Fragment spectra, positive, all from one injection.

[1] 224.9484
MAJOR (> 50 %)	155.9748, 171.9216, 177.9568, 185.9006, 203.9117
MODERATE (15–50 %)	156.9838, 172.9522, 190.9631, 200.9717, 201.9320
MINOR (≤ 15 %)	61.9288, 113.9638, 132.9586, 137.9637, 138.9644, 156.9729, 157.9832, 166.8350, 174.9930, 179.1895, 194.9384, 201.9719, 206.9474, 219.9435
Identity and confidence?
Likely inorganic or metal-containing ion. Retention time: 0.3 min.

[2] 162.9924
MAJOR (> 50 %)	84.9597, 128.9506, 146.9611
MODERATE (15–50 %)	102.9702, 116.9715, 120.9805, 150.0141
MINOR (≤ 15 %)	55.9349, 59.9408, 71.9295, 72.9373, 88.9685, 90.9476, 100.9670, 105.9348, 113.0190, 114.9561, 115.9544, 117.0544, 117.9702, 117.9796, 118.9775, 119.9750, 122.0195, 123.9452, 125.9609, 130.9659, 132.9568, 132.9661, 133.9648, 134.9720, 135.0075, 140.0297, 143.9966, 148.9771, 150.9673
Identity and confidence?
Likely inorganic or metal-containing ion. Retention time: 0.3 min.

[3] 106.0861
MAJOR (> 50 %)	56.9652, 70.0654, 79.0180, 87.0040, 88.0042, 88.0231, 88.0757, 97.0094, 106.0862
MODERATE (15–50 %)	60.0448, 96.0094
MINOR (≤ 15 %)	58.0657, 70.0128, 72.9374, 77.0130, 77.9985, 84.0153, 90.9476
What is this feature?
C4H12NO2+; most likely C4H11NO2 as [M+H]+. No structure assigned. Some main peaks are unassigned, so the spectrum may be mixed. Retention time: 0.3 min.

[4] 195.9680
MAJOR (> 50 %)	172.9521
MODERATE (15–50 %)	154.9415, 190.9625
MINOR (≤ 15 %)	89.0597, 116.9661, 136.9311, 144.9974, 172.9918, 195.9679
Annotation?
Likely inorganic or metal-containing ion. Retention time: 0.3 min.

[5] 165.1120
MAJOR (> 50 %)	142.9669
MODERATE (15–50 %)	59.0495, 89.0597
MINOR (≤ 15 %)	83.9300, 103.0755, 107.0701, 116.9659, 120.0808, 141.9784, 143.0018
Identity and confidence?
C7H17O4+; most likely C7H16O4 as [M+H]+. No structure assigned. Some main peaks are unassigned, so the spectrum may be mixed. Retention time: 0.5 min.

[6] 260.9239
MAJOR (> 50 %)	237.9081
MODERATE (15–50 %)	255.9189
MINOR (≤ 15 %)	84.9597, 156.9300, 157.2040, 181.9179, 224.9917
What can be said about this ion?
Likely inorganic or metal-containing ion. Retention time: 1.0 min.

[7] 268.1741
MAJOR (> 50 %)	87.0441 [C4H7O2+ (C7H19NO4 lost)]
MODERATE (15–50 %)	89.0596 [C4H9O2+ (C7H17NO4 lost)], 101.0595 [C5H9O2+ (C6H17NO4 lost)]
MINOR (≤ 15 %)	58.0886, 59.0497 [C3H7O+], 119.0825, 133.0860 [C6H13O3+ (C5H13NO3 lost)], 138.8360, 142.9830, 149.1641, 231.7563
What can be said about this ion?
C11H26NO6+; most likely C11H22O6 as [M+NH4]+. No structure assigned. Retention time: 3.4 min.

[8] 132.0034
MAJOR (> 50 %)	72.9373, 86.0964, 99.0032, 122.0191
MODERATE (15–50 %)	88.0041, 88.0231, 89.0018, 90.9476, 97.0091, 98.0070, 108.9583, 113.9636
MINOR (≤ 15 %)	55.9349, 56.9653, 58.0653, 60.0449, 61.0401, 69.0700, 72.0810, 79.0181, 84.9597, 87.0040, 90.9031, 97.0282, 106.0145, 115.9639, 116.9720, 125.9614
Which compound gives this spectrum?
No confident formula. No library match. Retention time: 0.3 min.

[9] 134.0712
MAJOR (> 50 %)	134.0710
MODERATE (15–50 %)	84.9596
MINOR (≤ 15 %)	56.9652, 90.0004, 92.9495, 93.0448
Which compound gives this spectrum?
Ion formula probably C7H8N3+. Retention time: 4.2 min.

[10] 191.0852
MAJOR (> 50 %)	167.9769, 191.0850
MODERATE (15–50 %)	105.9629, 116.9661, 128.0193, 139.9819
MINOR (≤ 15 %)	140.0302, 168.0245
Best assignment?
Composition C15H11+; not identified further. May be an in-source fragment. Some main peaks are unassigned, so the spectrum may be mixed. Retention time: 5.1 min.

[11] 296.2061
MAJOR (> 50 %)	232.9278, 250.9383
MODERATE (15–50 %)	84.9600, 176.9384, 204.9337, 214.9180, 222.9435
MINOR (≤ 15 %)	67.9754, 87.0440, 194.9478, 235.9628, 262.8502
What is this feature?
Likely inorganic or metal-containing ion. Retention time: 3.4 min.

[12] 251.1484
MAJOR (> 50 %)	87.0441 [C4H7O2+ (C7H16O4 lost)]
MINOR (≤ 15 %)	73.9283, 77.1103, 84.9599, 101.0595 [C5H9O2+ (C6H14O4 lost)], 177.0450, 210.9498, 218.9287, 228.9132, 232.9285
Which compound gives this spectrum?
Ion formula probably C11H23O6+. This ion alone may not settle the call. Retention time: 3.4 min.

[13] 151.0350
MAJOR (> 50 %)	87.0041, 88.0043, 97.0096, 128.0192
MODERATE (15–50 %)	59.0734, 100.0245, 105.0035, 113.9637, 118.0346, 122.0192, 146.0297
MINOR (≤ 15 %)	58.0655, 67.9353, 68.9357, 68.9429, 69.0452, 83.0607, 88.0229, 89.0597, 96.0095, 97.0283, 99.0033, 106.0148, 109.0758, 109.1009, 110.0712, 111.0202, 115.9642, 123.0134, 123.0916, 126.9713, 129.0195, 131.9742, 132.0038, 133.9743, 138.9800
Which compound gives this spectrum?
Probably not a sample metabolite as such: magnesium adduct ion, MgC5H7N2O2+. Retention time: 5.5 min.

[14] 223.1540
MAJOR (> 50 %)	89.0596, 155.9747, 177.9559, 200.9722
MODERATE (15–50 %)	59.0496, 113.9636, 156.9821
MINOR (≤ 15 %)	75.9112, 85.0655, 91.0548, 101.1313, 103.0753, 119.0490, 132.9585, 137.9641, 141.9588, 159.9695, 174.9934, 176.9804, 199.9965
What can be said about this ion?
C10H23O5+; most likely C10H22O5 as [M+H]+. No structure assigned. Some main peaks are unassigned, so the spectrum may be mixed. Retention time: 1.8 min.

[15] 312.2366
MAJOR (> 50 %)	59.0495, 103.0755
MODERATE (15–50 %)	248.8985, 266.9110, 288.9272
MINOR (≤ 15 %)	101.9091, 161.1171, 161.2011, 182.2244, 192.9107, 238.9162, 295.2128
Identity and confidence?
No confident formula. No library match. Retention time: 4.1 min.

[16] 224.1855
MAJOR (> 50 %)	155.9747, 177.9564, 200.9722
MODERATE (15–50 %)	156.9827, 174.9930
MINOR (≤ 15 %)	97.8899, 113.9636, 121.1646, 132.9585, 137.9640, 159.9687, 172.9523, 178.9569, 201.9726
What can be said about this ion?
Ion formula probably C10H26NO4+. The call may need more than this one scan. Some main peaks are unassigned, so the spectrum may be mixed. Retention time: 0.9 min.

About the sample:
Instrument: Q Exactive
Sample metadata: run type: pooled QC; method: Kinetex 1.3 um C18
Project: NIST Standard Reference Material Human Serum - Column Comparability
